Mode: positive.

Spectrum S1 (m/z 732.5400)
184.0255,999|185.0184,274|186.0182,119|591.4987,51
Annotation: Best ion formula, uncertain: C40H77NO8P+. The selected precursor is its M+2 isotope peak. It comes off at 996 s.

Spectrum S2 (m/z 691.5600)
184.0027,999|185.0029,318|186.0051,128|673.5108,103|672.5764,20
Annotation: Likely inorganic or metal-containing ion. This scan alone may not settle the call. It comes off at 1013 s.

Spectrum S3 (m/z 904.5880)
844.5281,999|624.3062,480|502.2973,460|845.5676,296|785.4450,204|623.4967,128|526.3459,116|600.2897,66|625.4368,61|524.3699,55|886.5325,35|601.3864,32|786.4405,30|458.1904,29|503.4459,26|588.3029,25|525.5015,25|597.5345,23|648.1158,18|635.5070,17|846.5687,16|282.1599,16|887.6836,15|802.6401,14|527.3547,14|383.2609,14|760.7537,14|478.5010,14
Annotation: Best ion formula, uncertain: C47H87NO13P+. This scan alone may not settle the call. It comes off at 1020 s.

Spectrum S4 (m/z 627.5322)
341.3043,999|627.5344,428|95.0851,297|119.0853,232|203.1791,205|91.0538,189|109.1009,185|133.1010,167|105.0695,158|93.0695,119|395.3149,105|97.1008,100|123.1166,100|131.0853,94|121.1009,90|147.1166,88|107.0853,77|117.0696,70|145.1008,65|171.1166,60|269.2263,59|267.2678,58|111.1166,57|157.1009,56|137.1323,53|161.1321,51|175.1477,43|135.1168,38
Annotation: Best ion formula, uncertain: C41H71O4+. It comes off at 1009 s.
Peak formulas, by exact mass: 91.0538 C7H7+; 93.0695 C7H9+; 95.0851 C7H11+; 97.1008 C7H13+; 105.0695 C8H9+; 107.0853 C8H11+; 109.1009 C8H13+; 111.1166 C8H15+; 117.0696 C9H9+; 119.0853 C9H11+; 121.1009 C9H13+; 123.1166 C9H15+; 131.0853 C10H11+; 133.1010 C10H13+; 137.1323 C10H17+; 145.1008 C11H13+; 147.1166 C11H15+; 157.1009 C12H13+; 161.1321 C12H17+; 171.1166 C13H15+; 175.1477 C13H19+; 203.1791 C15H23+; 267.2678 C18H35O+; 269.2263 C20H29+; 341.3043 C21H41O3+; 395.3149 C24H43O4+; 627.5344 precursor

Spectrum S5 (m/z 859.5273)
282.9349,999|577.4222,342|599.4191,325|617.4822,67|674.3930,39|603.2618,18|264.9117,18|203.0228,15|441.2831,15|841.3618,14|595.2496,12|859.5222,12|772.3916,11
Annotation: Best ion formula, uncertain: C43H81NaO13P+. This scan alone may not settle the call. Much of the strong signal is not assigned to this ion. It comes off at 998 s.

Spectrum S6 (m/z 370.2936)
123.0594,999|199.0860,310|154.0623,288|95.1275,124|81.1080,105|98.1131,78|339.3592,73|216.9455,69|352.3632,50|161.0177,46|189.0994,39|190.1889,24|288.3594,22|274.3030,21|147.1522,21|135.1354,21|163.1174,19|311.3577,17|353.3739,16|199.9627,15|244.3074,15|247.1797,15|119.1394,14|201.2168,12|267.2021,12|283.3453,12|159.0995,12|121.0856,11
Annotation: Best ion formula, uncertain: C21H40NO4+. This scan alone may not settle the call. Much of the strong signal is not assigned to this ion. It comes off at 997 s.

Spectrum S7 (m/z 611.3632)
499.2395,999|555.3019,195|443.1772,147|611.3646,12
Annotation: Best ion formula, uncertain: C40H52O3P+. It comes off at 968 s.
Candidates for C40H51O3P [M+H]+, with the chance of each: CC(C)(C)c1ccc(OP(Oc2ccc(-c3ccccc3)cc2)Oc2ccc(C(C)(C)C)cc2C(C)(C)C)c(C(C)(C)C)c1 (in silico): 0.10; other: 0.90
Peak formulas, by exact mass: 443.1772 C28H28O3P+; 499.2395 C32H36O3P+; 555.3019 C36H44O3P+; 611.3646 precursor

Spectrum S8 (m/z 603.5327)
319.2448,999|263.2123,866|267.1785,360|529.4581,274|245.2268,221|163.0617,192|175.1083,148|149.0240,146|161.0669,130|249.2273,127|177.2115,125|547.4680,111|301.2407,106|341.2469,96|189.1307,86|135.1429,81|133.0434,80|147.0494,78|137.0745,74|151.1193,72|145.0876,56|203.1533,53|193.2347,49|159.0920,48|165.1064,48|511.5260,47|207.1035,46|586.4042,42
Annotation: Best ion formula, uncertain: C39H71O4+. It comes off at 1025 s.

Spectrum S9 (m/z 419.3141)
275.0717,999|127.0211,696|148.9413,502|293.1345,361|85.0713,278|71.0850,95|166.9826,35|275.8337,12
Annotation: Best ion formula, uncertain: C26H43O4+. This scan alone may not settle the call. Much of the strong signal is not assigned to this ion. It comes off at 994 s.

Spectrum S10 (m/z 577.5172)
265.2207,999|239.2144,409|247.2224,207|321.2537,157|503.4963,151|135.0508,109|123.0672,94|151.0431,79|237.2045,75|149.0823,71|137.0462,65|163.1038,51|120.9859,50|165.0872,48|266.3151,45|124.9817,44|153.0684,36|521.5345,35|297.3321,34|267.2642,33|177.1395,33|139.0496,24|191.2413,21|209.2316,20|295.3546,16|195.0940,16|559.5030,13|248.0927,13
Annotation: Composition C37H69O4+; not identified further. This scan alone may not settle the call. Much of the strong signal is not assigned to this ion. It comes off at 993 s.

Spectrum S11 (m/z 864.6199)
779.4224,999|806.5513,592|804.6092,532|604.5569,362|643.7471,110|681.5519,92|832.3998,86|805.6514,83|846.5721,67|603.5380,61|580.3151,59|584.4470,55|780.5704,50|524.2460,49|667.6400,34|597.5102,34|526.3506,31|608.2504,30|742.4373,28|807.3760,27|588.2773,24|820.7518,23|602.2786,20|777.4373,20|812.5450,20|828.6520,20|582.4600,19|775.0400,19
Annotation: Best ion formula, uncertain: C46H90NO11S+. This scan alone may not settle the call. It comes off at 1028 s.
Peak formulas, by exact mass: 580.3151 C27H50NO10S+; 603.5380 C36H75O4S+; 681.5519 C37H77O10+

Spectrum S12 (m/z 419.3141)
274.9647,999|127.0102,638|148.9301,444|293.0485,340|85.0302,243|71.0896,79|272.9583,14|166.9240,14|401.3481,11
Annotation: Best ion formula, uncertain: C26H43O4+. This scan alone may not settle the call. Much of the strong signal is not assigned to this ion. It comes off at 952 s.

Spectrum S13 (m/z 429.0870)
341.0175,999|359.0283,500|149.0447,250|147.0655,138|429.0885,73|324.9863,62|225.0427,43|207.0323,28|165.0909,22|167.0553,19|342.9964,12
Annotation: Likely siloxane background ion. It comes off at 961 s.

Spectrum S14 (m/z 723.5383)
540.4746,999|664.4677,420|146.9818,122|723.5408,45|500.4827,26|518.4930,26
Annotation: A weak lead: SM 34:2;O2, C39H77N2O6P, [M+Na]+. It comes off at 957 s.
Peak formulas, by exact mass: 146.9818 C2H5NaO4P+; 664.4677 C36H68NNaO6P+; 723.5408 precursor

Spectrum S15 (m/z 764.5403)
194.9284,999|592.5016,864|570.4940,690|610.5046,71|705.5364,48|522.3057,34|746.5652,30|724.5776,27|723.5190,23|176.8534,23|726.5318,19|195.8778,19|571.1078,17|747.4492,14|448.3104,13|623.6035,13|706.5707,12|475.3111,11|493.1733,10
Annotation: Best ion formula, uncertain: C40H79NO10P+. This scan alone may not settle the call. It comes off at 957 s.

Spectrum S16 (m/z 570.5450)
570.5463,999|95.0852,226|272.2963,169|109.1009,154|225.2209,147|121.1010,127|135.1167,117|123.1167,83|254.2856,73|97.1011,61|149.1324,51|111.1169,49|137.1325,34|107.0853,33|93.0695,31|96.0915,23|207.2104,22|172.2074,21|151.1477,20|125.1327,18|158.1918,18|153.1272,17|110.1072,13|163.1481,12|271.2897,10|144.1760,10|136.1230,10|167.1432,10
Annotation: Fragments with one fitting formula: 163.1481 C12H19+, 153.1272 C10H17O+, 151.1477 C11H19+, 149.1324 C11H17+, 137.1325 C10H17+, 135.1167 C10H15+, 125.1327 C9H17+, 123.1167 C9H15+, 121.1010 C9H13+, 111.1169 C8H15+, 109.1009 C8H13+, 107.0853 C8H11+, 97.1011 C7H13+, 95.0852 C7H11+, 93.0695 C7H9+. Formula: undetermined. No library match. It comes off at 951 s.

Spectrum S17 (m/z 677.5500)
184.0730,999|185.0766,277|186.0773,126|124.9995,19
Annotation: Likely inorganic or metal-containing ion. This scan alone may not settle the call. It comes off at 938 s.

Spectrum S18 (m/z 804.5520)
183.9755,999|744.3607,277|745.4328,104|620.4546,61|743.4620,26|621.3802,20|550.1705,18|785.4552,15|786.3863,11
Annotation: Best ion formula, uncertain: C46H79NO8P+. It comes off at 971 s.

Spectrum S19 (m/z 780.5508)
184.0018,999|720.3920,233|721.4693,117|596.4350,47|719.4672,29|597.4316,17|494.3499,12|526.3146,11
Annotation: Probably PC 36:5, C44H78NO8P, as [M+H]+. This scan alone may not settle the call. It comes off at 1003 s.

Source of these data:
Source: Homo sapiens
MS platform: LTQ Velos ETD
Study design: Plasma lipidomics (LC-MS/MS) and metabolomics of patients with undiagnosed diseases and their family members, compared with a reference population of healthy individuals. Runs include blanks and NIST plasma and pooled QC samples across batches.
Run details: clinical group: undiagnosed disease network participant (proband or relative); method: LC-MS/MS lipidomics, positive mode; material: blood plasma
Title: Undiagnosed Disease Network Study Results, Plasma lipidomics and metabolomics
